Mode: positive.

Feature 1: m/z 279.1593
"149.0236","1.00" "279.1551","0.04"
C16H23O4+; most likely C16H22O4 as [M+H]+. No structure assigned. Estimated probability 0.78. Retention time: 1975 s.
Chance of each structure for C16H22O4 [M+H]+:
- Dibutyl phthalate, CCCCOC(=O)c1ccccc1C(=O)OCCCC: 30%
- Diisobutyl phthalate, CC(C)COC(=O)c1ccccc1C(=O)OCC(C)C: 7%
- Octyl hydrogen phthalate, CCCCCCCCOC(=O)c1ccccc1C(=O)O: 7%
- not listed: 56%

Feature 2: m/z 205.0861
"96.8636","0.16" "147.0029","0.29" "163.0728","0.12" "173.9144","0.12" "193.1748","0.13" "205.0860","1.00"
Ion formula probably C12H13O3+. This scan alone may not settle the call. Retention time: 1989 s.

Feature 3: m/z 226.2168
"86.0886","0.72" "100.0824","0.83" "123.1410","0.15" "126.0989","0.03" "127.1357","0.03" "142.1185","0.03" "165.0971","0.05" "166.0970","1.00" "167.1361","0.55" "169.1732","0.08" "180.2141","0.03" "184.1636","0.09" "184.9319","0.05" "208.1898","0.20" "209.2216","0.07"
Ion formula probably C14H28NO+. This scan alone may not settle the call. Much of the strong signal is not assigned to this ion. Retention time: 1949 s.

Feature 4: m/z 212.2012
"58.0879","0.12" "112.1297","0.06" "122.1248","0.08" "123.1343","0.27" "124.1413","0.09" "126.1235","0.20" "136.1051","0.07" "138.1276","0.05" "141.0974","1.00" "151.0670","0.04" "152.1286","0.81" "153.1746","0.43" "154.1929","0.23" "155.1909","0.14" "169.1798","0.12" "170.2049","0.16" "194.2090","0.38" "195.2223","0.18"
Ion formula probably C13H26NO+. This scan alone may not settle the call. Much of the strong signal is not assigned to this ion. Retention time: 1950 s.

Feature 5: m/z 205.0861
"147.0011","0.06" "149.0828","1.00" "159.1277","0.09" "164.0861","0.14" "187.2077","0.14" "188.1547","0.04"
Ion formula probably C12H13O3+. This scan alone may not settle the call. Much of the strong signal is not assigned to this ion. Retention time: 1968 s.

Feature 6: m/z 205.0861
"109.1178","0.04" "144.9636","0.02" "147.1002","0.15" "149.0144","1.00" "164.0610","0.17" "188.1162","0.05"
Ion formula probably C12H13O3+. This scan alone may not settle the call. Much of the strong signal is not assigned to this ion. Retention time: 1990 s.

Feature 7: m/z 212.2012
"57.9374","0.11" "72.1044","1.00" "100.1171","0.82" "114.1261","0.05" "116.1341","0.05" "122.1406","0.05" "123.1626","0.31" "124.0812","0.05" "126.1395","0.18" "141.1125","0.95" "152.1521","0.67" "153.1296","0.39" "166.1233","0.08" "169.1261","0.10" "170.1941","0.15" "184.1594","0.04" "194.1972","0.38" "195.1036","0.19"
Ion formula probably C13H26NO+. This scan alone may not settle the call. Much of the strong signal is not assigned to this ion. Retention time: 1972 s.

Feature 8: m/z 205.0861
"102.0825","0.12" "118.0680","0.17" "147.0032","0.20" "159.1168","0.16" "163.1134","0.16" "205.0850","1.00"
Ion formula probably C12H13O3+. This scan alone may not settle the call. Retention time: 1967 s.

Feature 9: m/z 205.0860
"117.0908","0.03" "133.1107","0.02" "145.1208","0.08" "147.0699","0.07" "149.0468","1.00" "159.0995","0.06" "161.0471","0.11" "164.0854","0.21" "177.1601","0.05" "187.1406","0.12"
Ion formula probably C12H13O3+. This scan alone may not settle the call. Much of the strong signal is not assigned to this ion. Retention time: 1945 s.

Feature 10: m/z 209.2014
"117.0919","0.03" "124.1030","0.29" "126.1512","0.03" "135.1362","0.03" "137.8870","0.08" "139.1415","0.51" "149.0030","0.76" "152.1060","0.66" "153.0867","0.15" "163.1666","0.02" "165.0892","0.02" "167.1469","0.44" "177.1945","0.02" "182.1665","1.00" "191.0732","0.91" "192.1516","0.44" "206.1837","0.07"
The ion is C13H25N2+. This scan alone may not settle the call. Retention time: 1966 s.

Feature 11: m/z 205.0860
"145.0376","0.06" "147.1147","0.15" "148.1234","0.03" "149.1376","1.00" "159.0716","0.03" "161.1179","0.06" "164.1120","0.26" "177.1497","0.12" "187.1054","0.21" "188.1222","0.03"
Ion formula probably C12H13O3+. This scan alone may not settle the call. Much of the strong signal is not assigned to this ion. Retention time: 1956 s.

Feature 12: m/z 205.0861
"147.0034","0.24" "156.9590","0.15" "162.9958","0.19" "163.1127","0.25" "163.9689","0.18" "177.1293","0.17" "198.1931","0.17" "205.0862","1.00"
Ion formula probably C12H13O3+. This scan alone may not settle the call. Retention time: 1978 s.

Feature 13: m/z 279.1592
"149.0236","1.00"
C16H23O4+; most likely C16H22O4 as [M+H]+. No structure assigned. Likely class: Benzene and substituted derivatives. Estimated probability 0.82. Retention time: 1963 s.
Chance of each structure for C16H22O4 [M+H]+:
- Dibutyl phthalate, CCCCOC(=O)c1ccccc1C(=O)OCCCC: 30%
- Diisobutyl phthalate, CC(C)COC(=O)c1ccccc1C(=O)OCC(C)C: 6%
- Octyl hydrogen phthalate, CCCCCCCCOC(=O)c1ccccc1C(=O)O: 6%
- not listed: 58%

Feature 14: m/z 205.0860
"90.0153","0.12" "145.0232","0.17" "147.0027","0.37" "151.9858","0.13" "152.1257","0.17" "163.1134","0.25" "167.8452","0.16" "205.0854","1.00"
Ion formula probably C12H13O3+. Retention time: 1956 s.

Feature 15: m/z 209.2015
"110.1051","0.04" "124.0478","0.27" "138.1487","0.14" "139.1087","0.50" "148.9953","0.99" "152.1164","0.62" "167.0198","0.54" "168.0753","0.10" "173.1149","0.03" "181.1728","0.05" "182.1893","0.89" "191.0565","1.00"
Likely siloxane background ion. This scan alone may not settle the call. Estimated probability 0.93. Retention time: 1989 s.

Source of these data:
Organism or sample type: Homo sapiens
Instrument: LTQ Velos ETD
Sample metadata: clinical group: reference population (no known metabolic disease); material: cerebrospinal fluid; method: lipidomics LC-MS/MS positive mode
Data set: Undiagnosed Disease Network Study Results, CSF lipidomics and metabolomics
